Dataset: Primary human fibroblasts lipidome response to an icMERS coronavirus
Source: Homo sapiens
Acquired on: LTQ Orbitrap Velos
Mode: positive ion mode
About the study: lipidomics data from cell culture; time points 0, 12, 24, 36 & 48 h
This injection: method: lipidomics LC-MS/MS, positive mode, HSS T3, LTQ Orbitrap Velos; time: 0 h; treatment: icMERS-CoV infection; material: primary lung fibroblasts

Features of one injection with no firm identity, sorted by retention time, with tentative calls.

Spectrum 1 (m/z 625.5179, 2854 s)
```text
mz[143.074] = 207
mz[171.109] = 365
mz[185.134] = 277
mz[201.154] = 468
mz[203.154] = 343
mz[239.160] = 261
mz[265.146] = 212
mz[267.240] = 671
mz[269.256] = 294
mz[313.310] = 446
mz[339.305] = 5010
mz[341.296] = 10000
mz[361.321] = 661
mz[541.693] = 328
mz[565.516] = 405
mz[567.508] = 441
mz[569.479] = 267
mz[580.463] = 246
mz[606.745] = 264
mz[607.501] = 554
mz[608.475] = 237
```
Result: Ion formula C41H69O4+; adduct and structure open. A better scan would help confirm this. Much of the strong signal is not assigned to this ion.

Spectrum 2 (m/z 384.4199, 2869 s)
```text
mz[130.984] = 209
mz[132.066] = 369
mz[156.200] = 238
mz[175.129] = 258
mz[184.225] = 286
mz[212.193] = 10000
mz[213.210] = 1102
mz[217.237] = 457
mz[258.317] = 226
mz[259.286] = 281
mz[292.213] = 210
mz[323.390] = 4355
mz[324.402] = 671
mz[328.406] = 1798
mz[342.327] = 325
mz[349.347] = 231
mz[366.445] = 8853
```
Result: Ion formula probably C25H54NO+. A better scan would help confirm this. Much of the strong signal is not assigned to this ion.

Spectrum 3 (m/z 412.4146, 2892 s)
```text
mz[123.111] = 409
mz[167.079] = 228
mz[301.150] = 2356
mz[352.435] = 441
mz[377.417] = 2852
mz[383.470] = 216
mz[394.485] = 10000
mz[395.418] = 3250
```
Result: Ion formula probably C26H54NO2+. Much of the strong signal is not assigned to this ion.

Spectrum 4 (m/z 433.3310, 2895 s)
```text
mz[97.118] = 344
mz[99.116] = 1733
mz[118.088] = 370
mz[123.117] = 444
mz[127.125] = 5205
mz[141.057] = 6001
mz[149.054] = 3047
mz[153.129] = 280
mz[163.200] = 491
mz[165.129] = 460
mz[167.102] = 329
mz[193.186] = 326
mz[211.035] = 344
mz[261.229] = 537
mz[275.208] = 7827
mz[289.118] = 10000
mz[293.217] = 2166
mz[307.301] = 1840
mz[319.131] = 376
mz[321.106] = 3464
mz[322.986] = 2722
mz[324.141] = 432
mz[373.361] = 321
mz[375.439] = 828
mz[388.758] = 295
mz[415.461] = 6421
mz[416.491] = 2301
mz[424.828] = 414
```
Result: Ion formula probably C27H45O4+. A better scan would help confirm this. Much of the strong signal is not assigned to this ion.

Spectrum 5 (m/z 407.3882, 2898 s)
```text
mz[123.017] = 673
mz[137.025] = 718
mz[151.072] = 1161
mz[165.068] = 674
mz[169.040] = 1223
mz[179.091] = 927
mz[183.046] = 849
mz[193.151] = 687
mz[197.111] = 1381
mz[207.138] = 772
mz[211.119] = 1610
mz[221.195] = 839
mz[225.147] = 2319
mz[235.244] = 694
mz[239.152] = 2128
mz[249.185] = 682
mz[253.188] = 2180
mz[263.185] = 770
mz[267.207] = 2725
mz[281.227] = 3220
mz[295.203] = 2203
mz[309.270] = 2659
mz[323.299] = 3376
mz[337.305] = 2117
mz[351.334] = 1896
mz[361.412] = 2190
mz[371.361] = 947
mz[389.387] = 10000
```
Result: Ion formula C27H51O2+; adduct and structure open. A better scan would help confirm this. Much of the strong signal is not assigned to this ion.

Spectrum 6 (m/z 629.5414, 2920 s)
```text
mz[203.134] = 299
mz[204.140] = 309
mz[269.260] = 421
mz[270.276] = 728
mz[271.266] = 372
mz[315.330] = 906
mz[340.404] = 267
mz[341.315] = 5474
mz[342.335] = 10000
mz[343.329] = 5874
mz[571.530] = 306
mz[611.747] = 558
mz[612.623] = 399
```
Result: Ion formula probably C41H71O4+. What was isolated is the M+2 isotope of that ion.

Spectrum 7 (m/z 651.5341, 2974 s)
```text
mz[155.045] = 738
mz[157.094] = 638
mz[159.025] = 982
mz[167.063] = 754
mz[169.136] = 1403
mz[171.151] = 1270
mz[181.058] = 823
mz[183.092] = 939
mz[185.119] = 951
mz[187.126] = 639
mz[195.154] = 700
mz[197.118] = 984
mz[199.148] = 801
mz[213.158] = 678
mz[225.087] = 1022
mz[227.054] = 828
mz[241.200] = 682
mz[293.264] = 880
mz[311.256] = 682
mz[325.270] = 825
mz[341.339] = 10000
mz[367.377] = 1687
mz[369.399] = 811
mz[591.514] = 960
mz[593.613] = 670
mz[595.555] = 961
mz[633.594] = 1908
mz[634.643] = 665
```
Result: Ion formula C43H71O4+; adduct and structure open. A better scan would help confirm this.

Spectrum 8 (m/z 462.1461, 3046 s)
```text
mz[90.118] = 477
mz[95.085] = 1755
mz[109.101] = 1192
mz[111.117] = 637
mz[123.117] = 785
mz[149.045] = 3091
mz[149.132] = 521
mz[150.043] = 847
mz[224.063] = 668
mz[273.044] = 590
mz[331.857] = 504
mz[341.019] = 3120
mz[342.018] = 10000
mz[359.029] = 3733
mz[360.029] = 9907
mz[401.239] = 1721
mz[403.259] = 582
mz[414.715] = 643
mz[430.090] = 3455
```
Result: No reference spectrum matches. No formula scored well. By mass alone: 149.132 C11H17+, 123.117 C9H15+, 111.117 C8H15+, 109.101 C8H13+, 95.085 C7H11+.

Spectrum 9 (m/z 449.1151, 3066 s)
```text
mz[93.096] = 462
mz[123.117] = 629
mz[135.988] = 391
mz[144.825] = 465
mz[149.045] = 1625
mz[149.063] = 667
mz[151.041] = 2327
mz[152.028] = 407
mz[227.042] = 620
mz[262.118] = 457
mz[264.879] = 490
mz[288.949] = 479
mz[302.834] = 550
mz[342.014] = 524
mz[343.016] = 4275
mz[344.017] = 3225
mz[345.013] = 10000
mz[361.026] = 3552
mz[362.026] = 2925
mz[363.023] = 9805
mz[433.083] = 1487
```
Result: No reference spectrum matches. No formula scored well. By mass alone: 149.045 C5H9O5+, 123.117 C9H15+.

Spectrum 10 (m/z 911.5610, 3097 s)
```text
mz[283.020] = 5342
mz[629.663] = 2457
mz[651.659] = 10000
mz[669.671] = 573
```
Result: Ion formula C47H85NaO13P+; adduct and structure open. A better scan would help confirm this. Much of the strong signal is not assigned to this ion.

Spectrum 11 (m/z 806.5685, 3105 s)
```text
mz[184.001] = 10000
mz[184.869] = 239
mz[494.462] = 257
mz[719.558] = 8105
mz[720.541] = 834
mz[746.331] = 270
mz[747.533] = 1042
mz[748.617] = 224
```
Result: Ion formula probably C46H81NO8P+.
Peak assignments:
- 184.001 = C3H7NO6P+
- 747.533 = C44H76O7P+ (loss of C2H5NO)

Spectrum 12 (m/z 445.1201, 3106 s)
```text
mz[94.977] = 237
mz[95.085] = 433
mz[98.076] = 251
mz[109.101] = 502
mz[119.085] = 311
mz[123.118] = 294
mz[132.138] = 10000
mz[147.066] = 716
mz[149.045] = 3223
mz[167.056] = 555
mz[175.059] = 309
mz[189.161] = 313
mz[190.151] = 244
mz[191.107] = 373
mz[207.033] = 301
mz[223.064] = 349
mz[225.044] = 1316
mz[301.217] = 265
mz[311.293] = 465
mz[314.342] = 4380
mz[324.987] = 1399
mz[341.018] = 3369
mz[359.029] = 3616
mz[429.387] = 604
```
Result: Likely siloxane background ion.

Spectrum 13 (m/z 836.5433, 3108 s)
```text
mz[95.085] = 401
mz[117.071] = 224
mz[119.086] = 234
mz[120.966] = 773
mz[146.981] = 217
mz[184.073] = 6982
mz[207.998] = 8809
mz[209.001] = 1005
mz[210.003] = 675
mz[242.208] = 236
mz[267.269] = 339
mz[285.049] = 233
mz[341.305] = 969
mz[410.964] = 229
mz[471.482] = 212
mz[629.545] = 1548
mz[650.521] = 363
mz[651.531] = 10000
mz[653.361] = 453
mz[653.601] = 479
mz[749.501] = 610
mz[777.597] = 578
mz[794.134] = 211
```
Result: Ion formula C46H79NO10P+; adduct and structure open.
Peak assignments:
- 95.085 = C7H11+
- 184.073 = C5H15NO4P+
- 341.305 = C21H41O3+

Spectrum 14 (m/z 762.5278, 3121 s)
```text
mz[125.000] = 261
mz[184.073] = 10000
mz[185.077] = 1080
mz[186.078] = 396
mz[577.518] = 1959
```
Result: Likely formula C40H76NO10P ([M+H]+, ion C40H77NO10P+).
Peak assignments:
- 184.073 = C5H15NO4P+
- 577.518 = C37H69O4+

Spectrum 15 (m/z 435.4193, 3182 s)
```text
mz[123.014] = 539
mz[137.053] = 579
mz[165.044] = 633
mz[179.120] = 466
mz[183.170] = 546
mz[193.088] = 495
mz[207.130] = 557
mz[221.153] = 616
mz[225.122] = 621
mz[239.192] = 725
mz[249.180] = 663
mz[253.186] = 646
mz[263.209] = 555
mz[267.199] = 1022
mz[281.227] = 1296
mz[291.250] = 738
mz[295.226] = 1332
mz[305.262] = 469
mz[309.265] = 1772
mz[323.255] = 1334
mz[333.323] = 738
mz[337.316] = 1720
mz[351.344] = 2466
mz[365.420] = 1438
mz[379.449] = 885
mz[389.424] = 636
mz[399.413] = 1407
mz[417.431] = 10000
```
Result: Ion formula C29H55O2+; adduct and structure open. A better scan would help confirm this. Much of the strong signal is not assigned to this ion.
